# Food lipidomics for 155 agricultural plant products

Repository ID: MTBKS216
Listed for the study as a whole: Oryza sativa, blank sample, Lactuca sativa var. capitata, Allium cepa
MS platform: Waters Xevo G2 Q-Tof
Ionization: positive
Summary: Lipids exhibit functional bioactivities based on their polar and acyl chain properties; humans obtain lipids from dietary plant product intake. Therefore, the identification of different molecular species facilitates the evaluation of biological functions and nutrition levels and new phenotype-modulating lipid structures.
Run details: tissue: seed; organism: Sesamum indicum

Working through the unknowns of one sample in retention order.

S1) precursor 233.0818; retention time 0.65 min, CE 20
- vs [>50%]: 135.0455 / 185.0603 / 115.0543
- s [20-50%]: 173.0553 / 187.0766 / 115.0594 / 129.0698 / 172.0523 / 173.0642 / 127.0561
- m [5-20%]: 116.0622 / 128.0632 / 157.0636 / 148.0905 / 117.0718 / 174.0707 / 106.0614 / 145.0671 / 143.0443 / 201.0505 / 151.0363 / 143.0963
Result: Tentative composition C13H13O4+. This spectrum alone may not be enough to confirm it.

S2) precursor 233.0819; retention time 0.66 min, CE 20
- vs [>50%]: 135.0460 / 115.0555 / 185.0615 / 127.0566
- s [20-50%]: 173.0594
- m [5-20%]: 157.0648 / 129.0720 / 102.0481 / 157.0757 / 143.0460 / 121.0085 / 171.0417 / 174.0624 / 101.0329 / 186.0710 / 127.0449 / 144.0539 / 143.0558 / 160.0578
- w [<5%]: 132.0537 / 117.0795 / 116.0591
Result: Tentative composition C13H13O4+. This spectrum alone may not be enough to confirm it.

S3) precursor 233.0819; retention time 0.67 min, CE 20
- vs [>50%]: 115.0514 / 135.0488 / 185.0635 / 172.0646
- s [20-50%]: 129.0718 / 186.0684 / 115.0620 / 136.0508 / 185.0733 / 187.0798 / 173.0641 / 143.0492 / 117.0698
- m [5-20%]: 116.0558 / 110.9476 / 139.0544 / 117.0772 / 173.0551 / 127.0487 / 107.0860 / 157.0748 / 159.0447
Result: Tentative composition C13H13O4+. This spectrum alone may not be enough to confirm it. Much of the strong signal is not assigned to this ion.

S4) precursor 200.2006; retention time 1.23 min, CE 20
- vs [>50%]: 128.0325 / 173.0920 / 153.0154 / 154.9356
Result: The ion is C12H26NO+. Much of the strong signal is not assigned to this ion.

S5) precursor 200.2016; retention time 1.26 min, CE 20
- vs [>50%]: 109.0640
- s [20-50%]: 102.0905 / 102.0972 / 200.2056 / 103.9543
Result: Tentative composition C12H26NO+.

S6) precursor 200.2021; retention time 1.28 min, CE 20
- vs [>50%]: 116.1070 [C6H14NO+ (loss of C6H12)]
- s [20-50%]: 149.0246
- m [5-20%]: 111.0406
Result: Tentative composition C12H26NO+. (p = 0.51)

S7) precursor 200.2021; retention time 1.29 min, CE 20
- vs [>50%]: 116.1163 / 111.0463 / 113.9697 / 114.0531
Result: Tentative composition C12H26NO+. This scan alone may not settle the call. Much of the strong signal is not assigned to this ion.

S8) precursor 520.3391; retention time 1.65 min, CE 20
- vs [>50%]: 184.0760 [C12H10NO+] / 104.1089 / 184.0660
- m [5-20%]: 185.0730 / 125.0001 [C2H6O4P+] / 330.3535 / 181.0242
- w [<5%]: 105.1096 / 443.2695 / 166.0647 / 502.3174 / 121.1026
Result: Likely the lipid LPC 18:2 (C26H50NO7P, [M+H]+). (p = 0.76)

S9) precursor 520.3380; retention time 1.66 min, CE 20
- vs [>50%]: 184.0759 [C12H10NO+] / 184.0657 / 104.1080 [C5H14NO+]
- m [5-20%]: 502.3267 [C26H49NO6P+ (loss of H2O)] / 125.0029 / 185.0745 / 520.3304
- w [<5%]: 166.0612 / 105.1074 / 166.0073 / 163.0191 / 124.9867 / 105.1137
Result: Likely the lipid LPC 18:2 (C26H50NO7P, [M+H]+). (p = 0.76)

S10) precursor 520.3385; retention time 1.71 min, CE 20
- vs [>50%]: 184.0740 [C5H15NO4P+]
- s [20-50%]: 104.1047 / 104.1115
- m [5-20%]: 520.3451 [C26H51NO7P+ precursor] / 105.1110 / 185.0782 / 124.9986 [C2H6O4P+]
- w [<5%]: 502.3430 / 125.0063 / 121.1018 / 258.1211
Result: Ion C26H51NO7P+, likely [M+H]+ of C26H50NO7P; structure open. Class: Glycerophospholipids. This scan alone may not settle the call. (p = 0.91)

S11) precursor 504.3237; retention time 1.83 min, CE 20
- vs [>50%]: 375.1733 [C21H28O4P+ (loss of C8H19N)] / 263.0515 / 319.1101 [C17H20O4P+ (loss of C12H27N)]
- s [20-50%]: 431.2314 [C25H36O4P+ (loss of C4H11N)] / 376.1729
- m [5-20%]: 487.2955 [C29H44O4P+ (loss of NH3)] / 364.7192 / 264.0562 / 432.2330 / 320.1189
- w [<5%]: 488.2968 / 304.8243 / 377.1710 / 446.7681 / 444.0630
Result: [M+NH4]+ of C29H43O4P; best candidate, uncertain: CC(C)(C)c1cc2c(c(C(C)(C)C)c1)OP(=O)(O)Oc1c(cc(C(C)(C)C)cc1C(C)(C)C)C2. (p = 0.60).
Chance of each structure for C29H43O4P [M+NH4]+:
- CC(C)(C)c1cc2c(c(C(C)(C)C)c1)OP(=O)(O)Oc1c(cc(C(C)(C)C)cc1C(C)(C)C)C2 (0.60)
- not listed (0.40)

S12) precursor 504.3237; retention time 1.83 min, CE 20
- vs [>50%]: 375.1747 [C21H28O4P+ (loss of C8H19N)] / 263.0476 / 319.1066
- s [20-50%]: 431.2323 [C25H36O4P+ (loss of C4H11N)] / 376.1775
- m [5-20%]: 487.2931 / 376.1593 / 375.0317 / 432.1099 / 264.0372 / 487.3140 / 432.2331 / 432.2571 / 264.0520
- w [<5%]: 488.2907 [C28H43NO4P+ (loss of CH4)] / 331.4075 / 375.1107 / 319.8840 / 320.1185 / 488.3223 / 264.0613 / 471.2849
Result: [M+NH4]+ of C29H43O4P; best candidate, uncertain: CC(C)(C)c1cc2c(c(C(C)(C)C)c1)OP(=O)(O)Oc1c(cc(C(C)(C)C)cc1C(C)(C)C)C2. (p = 0.59).
Chance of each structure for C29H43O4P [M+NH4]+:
- CC(C)(C)c1cc2c(c(C(C)(C)C)c1)OP(=O)(O)Oc1c(cc(C(C)(C)C)cc1C(C)(C)C)C2 (0.59)
- not listed (0.41)

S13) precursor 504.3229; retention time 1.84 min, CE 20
- vs [>50%]: 375.1744 [C21H28O4P+ (loss of C8H19N)] / 319.1073 [C17H20O4P+ (loss of C12H27N)]
- s [20-50%]: 376.1770 / 431.2323 [C25H36O4P+ (loss of C4H11N)]
- m [5-20%]: 263.0524 / 432.2376 / 263.0400 / 487.2931 / 321.1215 / 320.1198
- w [<5%]: 264.0544 / 377.1651 / 179.0788 / 129.0998
Result: [M+NH4]+ of C29H43O4P; best candidate, uncertain: CC(C)(C)c1cc2c(c(C(C)(C)C)c1)OP(=O)(O)Oc1c(cc(C(C)(C)C)cc1C(C)(C)C)C2. (p = 0.60).
Chance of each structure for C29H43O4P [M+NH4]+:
- CC(C)(C)c1cc2c(c(C(C)(C)C)c1)OP(=O)(O)Oc1c(cc(C(C)(C)C)cc1C(C)(C)C)C2 (0.60)
- not listed (0.40)

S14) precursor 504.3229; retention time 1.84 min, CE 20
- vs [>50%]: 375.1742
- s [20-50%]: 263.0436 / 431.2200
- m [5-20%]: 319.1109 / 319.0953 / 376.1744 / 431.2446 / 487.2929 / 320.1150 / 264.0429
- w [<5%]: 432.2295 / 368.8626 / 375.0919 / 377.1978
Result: Tentative composition C29H47NO4P+.

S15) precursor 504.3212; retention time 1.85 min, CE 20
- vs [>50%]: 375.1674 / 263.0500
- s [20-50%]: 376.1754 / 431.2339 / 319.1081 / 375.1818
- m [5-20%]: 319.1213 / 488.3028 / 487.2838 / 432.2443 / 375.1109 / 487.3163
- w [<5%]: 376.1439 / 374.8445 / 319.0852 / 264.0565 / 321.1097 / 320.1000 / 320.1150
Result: Candidate ion formulas, none certain: C31H42N3O3+ (84% of fragment height). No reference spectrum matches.

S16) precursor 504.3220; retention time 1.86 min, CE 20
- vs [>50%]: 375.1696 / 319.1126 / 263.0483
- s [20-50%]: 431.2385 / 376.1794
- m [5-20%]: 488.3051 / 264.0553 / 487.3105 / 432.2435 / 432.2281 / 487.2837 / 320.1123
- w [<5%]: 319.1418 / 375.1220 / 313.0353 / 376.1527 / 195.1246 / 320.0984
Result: Tentative composition C29H47NO4P+.

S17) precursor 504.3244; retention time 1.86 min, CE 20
- vs [>50%]: 375.1672 / 263.0471
- s [20-50%]: 319.1106 [C17H20O4P+ (loss of C12H27N)] / 487.2983 [C29H44O4P+ (loss of NH3)]
- m [5-20%]: 431.2360 [C25H36O4P+ (loss of C4H11N)] / 432.2423 / 376.1772 / 320.1205 / 375.1930 / 377.1624 / 488.2929 [C28H43NO4P+ (loss of CH4)] / 431.2158 / 376.1460
- w [<5%]: 264.0586 / 489.2968 / 431.1884 / 205.8659 / 239.1438 / 264.0295 / 376.2020
Result: Tentative composition C29H47NO4P+. (p = 0.75)

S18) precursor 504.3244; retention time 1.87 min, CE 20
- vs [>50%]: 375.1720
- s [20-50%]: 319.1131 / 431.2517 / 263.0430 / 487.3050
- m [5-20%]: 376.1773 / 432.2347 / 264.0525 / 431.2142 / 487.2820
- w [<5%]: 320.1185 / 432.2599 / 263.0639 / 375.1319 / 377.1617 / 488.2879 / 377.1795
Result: Tentative composition C29H47NO4P+. This scan alone may not settle the call.

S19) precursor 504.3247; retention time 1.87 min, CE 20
- vs [>50%]: 375.1711 [C21H28O4P+ (loss of C8H19N)] / 319.1086 [C17H20O4P+ (loss of C12H27N)]
- s [20-50%]: 319.1295 / 263.0546 / 376.1794 / 263.0409 / 487.2948 [C29H44O4P+ (loss of NH3)]
- m [5-20%]: 431.2498 / 431.2224 / 432.2355 / 488.3124 / 320.1084 / 144.1163 / 377.1729 / 319.2400
- w [<5%]: 375.2027 / 375.1319 / 245.0410 / 488.2867 / 151.1264 / 376.2146 / 265.0715
Result: [M+NH4]+ of C29H43O4P; best candidate, uncertain: CC(C)(C)c1cc2c(c(C(C)(C)C)c1)OP(=O)(O)Oc1c(cc(C(C)(C)C)cc1C(C)(C)C)C2. This scan alone may not settle the call. (p = 0.57).
Chance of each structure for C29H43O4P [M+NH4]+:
- CC(C)(C)c1cc2c(c(C(C)(C)C)c1)OP(=O)(O)Oc1c(cc(C(C)(C)C)cc1C(C)(C)C)C2 (0.57)
- not listed (0.43)

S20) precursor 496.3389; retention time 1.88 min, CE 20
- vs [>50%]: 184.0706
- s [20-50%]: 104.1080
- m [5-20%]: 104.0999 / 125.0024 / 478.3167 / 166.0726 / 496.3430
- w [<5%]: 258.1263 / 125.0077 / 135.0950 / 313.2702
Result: The ion is C24H51NO7P+. This scan alone may not settle the call.

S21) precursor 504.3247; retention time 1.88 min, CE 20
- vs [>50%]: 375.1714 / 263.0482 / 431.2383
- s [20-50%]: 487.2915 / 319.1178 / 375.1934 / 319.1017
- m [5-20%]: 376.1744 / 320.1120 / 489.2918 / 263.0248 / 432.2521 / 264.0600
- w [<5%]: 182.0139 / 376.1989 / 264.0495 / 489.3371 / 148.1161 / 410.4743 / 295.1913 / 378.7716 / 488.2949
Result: Tentative composition C29H47NO4P+. This scan alone may not settle the call.

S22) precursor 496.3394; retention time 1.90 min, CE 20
- vs [>50%]: 184.0738 [C5H15NO4P+] / 104.1038
- m [5-20%]: 496.3421 [C24H51NO7P+ precursor] / 104.1113
- w [<5%]: 104.0236 / 125.0021 / 163.0093 / 478.3434 / 479.3545 / 123.1122 / 166.0560 / 480.3325
Result: The ion is C24H51NO7P+. Class: Glycerophospholipids. This scan alone may not settle the call. (p = 0.97)
